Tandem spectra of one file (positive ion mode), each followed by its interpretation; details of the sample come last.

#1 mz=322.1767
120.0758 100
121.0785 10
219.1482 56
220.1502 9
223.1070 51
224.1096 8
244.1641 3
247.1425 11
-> [M+H]+ of C16H23N3O4; probably Val-Phe-Gly, CC(C)C(N)C(=O)NC(Cc1ccccc1)C(=O)NCC(=O)O or a near isomer. Class: Polypeptides. RT = 1.1 min.
Candidates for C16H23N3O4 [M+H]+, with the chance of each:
  Val-Phe-Gly, CC(C)C(N)C(=O)NC(Cc1ccccc1)C(=O)NCC(=O)O: 0.79
  not listed: 0.21
Peak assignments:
  120.0758 C3H10N3O2+
  219.1482 C13H19N2O+
  223.1070 C11H15N2O3+
  247.1425 C14H19N2O2+

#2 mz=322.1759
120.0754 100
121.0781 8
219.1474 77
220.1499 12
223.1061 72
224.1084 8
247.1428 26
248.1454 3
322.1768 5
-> [M+H]+ of C16H23N3O4; probably Val-Phe-Gly, CC(C)C(N)C(=O)NC(Cc1ccccc1)C(=O)NCC(=O)O or a near isomer. This scan alone may not settle the call. RT = 1.1 min.
Candidates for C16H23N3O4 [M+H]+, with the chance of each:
  Val-Phe-Gly, CC(C)C(N)C(=O)NC(Cc1ccccc1)C(=O)NCC(=O)O: 0.72
  Phe-Val-Gly, CC(C)C(NC(=O)C(N)Cc1ccccc1)C(=O)NCC(=O)O: 0.03
  not listed: 0.25
Peak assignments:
  120.0754 C3H10N3O2+
  219.1474 C13H19N2O+
  223.1061 C11H15N2O3+
  247.1428 C14H19N2O2+
  322.1768 C16H24N3O4+ precursor

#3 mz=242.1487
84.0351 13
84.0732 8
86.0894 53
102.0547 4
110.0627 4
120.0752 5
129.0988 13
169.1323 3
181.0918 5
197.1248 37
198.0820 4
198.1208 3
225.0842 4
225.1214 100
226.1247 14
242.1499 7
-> C11H20N3O3+; most likely C11H19N3O3 as [M+H]+. No structure assigned. Much of the strong signal is not assigned to this ion. RT = 1.1 min

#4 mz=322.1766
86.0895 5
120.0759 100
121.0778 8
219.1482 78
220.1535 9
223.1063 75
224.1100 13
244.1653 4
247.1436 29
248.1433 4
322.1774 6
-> [M+H]+ of C16H23N3O4; probably Val-Phe-Gly, CC(C)C(N)C(=O)NC(Cc1ccccc1)C(=O)NCC(=O)O or a near isomer. Class: Polypeptides. RT = 1.1 min.
Candidates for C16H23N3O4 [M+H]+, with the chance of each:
  Val-Phe-Gly, CC(C)C(N)C(=O)NC(Cc1ccccc1)C(=O)NCC(=O)O: 0.78
  not listed: 0.22
Peak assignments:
  120.0759 C3H10N3O2+
  219.1482 C13H19N2O+
  223.1063 C11H15N2O3+
  247.1436 C14H19N2O2+
  322.1774 C16H24N3O4+ precursor

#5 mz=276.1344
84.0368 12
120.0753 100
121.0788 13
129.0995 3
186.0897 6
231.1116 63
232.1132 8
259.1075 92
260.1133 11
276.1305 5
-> Best ion formula, uncertain: C14H18N3O3+. RT = 1.1 min.
Candidates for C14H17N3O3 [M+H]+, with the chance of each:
  Cyclo(S-Phe-S-Gln), NC(=O)CCC1NC(=O)C(Cc2ccccc2)NC1=O: 0.45
  not listed: 0.55
Peak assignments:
  120.0753 C3H10N3O2+
  186.0897 C12H12NO+
  231.1116 C13H15N2O2+
  259.1075 C14H15N2O3+
  276.1305 C14H18N3O3+ precursor

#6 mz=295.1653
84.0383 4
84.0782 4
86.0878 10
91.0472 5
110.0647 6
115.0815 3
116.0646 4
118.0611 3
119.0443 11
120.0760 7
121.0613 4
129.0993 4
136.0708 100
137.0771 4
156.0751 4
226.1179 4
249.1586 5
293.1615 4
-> Composition C15H23N2O4+; not identified further. Much of the strong signal is not assigned to this ion. RT = 1.1 min

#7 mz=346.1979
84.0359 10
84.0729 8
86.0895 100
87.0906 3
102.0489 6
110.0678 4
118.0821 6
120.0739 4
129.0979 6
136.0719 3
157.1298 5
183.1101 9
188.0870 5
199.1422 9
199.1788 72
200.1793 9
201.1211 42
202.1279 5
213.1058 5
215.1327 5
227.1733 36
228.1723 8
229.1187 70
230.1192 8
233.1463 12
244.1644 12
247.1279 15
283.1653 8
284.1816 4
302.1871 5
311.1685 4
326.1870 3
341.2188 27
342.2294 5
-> C15H28N3O6+; most likely C15H27N3O6 as [M+H]+. No structure assigned. RT = 1.1 min.
Candidates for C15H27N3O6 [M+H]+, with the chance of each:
  Val-Glu-Val, CC(C)C(N)C(=O)NC(CCC(=O)O)C(=O)NC(C(=O)O)C(C)C: 0.08
  Glu-Val-Val, CC(C)C(NC(=O)C(NC(=O)C(N)CCC(=O)O)C(C)C)C(=O)O: 0.03
  not listed: 0.89
Peak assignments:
  199.1422 C10H19N2O2+
  199.1788 C11H23N2O+
  227.1733 C12H23N2O2+
  229.1187 C10H17N2O4+
  244.1644 C11H22N3O3+
  247.1279 C10H19N2O5+
  283.1653 C14H23N2O4+

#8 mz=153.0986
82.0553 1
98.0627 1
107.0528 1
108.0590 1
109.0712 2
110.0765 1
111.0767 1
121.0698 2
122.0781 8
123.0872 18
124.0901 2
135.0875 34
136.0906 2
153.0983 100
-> Neutral losses: H2O to 135.0875, CH2O to 123.0872. RT = 1.2 min

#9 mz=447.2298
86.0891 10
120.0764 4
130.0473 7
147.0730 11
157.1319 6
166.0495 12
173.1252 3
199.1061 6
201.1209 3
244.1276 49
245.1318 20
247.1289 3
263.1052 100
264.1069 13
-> Reads as magnesium adduct ion (MgC15H36N4O8Na+). RT = 1.2 min

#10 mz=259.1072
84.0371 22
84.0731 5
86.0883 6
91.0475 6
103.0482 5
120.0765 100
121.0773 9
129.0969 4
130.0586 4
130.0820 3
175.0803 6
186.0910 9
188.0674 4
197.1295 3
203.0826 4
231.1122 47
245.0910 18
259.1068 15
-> C14H15N2O3+; most likely C14H14N2O3 as [M+H]+. No structure assigned. Much of the strong signal is not assigned to this ion. RT = 1.2 min

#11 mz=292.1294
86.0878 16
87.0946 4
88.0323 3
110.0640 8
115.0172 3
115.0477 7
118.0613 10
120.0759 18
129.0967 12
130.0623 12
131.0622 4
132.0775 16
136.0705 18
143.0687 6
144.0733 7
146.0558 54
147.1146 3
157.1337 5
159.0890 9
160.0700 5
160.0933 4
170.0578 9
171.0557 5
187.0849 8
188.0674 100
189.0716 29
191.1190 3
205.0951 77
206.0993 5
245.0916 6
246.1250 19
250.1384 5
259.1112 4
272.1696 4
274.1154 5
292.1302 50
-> [M+H]+ of C14H17N3O4; probably NC(CO)C(=O)NC(Cc1c[nH]c2ccccc12)C(=O)O or a near isomer. Class: Carboxylic acids and derivatives. RT = 1.2 min.
Candidates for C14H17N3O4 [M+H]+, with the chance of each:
  NC(CO)C(=O)NC(Cc1c[nH]c2ccccc12)C(=O)O: 0.71
  NC(COC(=O)C(N)Cc1c[nH]c2ccccc12)C(=O)O: 0.04
  not listed: 0.25
Peak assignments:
  118.0613 C3H8N3O2+
  120.0759 C3H10N3O2+
  136.0705 C3H10N3O3+
  146.0558 C4H8N3O3+
  160.0700 C5H10N3O3+
  171.0557 C10H7N2O+
  187.0849 C11H11N2O+
  188.0674 C6H10N3O4+
  205.0951 C11H13N2O2+
  245.0916 C13H13N2O3+
  292.1302 C14H18N3O4+ precursor

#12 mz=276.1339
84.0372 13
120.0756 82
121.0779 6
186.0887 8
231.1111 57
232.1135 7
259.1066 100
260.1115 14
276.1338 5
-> Best ion formula, uncertain: C14H18N3O3+. RT = 1.2 min.
Candidates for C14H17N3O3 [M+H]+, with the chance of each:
  Cyclo(S-Phe-S-Gln), NC(=O)CCC1NC(=O)C(Cc2ccccc2)NC1=O: 0.45
  not listed: 0.55
Peak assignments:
  120.0756 C3H10N3O2+
  231.1111 C13H15N2O2+
  259.1066 C14H15N2O3+
  276.1338 C14H18N3O3+ precursor

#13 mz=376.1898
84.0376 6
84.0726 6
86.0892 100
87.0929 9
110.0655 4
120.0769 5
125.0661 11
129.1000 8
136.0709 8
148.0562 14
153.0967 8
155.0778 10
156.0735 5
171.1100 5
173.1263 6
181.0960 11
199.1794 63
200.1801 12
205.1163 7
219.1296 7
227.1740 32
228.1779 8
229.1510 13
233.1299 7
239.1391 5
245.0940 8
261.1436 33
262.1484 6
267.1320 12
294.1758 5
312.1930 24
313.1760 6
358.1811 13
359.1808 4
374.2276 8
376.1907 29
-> Best ion formula, uncertain: C19H26N3O5+. This scan alone may not settle the call. RT = 1.2 min

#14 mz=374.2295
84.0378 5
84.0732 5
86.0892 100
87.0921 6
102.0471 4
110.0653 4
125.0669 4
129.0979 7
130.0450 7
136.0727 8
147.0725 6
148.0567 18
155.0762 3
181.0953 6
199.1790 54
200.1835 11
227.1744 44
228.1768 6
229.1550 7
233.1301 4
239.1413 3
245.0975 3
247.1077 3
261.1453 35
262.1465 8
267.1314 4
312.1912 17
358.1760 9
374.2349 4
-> C17H32N3O6+; most likely C17H31N3O6 as [M+H]+. No structure assigned. RT = 1.2 min.
Candidates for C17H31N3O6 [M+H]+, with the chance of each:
  Leu-Leu-Glu, CC(C)CC(N)C(=O)NC(CC(C)C)C(=O)NC(CCC(=O)O)C(=O)O: 0.11
  Ile-Leu-Glu, CCC(C)C(N)C(=O)NC(CC(C)C)C(=O)NC(CCC(=O)O)C(=O)O: 0.08
  Leu-Ile-Glu, CCC(C)C(NC(=O)C(N)CC(C)C)C(=O)NC(CCC(=O)O)C(=O)O: 0.04
  Ile-Ile-Glu, CCC(C)C(N)C(=O)NC(C(=O)NC(CCC(=O)O)C(=O)O)C(C)CC: 0.04
  not listed: 0.73
Peak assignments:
  181.0953 C9H13N2O2+
  199.1790 C11H23N2O+
  227.1744 C12H23N2O2+
  229.1550 C11H21N2O3+
  261.1453 C11H21N2O5+
  312.1912 C15H26N3O4+

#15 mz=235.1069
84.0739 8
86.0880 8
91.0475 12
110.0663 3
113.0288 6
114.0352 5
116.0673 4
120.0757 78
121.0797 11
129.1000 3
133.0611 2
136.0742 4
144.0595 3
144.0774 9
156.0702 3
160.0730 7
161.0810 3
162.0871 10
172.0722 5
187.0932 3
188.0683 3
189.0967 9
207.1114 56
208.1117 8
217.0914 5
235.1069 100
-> Composition C12H15N2O3+; not identified further. This scan alone may not settle the call. RT = 1.3 min

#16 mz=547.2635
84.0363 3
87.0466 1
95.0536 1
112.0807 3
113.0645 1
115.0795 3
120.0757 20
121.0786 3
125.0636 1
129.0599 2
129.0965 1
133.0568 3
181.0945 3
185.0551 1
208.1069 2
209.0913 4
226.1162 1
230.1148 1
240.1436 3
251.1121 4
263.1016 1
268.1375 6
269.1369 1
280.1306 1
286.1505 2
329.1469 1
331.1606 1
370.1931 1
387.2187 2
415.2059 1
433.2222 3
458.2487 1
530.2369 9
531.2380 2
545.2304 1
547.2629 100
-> C24H35N8O7+; most likely C24H34N8O7 as [M+H]+. No structure assigned. Class: Polypeptides. RT = 1.3 min.
Candidates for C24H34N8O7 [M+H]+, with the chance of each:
  N=C(N)NCCCC(NC(=O)C1CCC(=O)N1)C(=O)NC(Cc1ccccc1)C(=O)NC(CC(N)=O)C(=O)O (in silico): 0.17
  not listed: 0.83
Peak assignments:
  120.0757 C3H10N3O2+
  208.1069 C10H14N3O2+
  209.0913 C10H13N2O3+
  230.1148 C10H12N7+
  286.1505 C11H20N5O4+
  458.2487 C22H32N7O4+
  530.2369 C24H32N7O7+
  547.2629 C24H35N8O7+ precursor

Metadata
Source given for the study: Homo sapiens
Mass spectrometer: maXis
Preparation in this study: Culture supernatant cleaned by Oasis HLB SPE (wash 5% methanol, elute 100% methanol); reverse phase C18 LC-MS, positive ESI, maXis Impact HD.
Strain: Acinetobacter radioresistens SK82
Extract: SPE, 100% methanol elution
Medium: tryptic soy broth
Setting: aerobic
Method: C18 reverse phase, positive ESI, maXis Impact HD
Material: culture supernatant
Study: HMP cultures full set
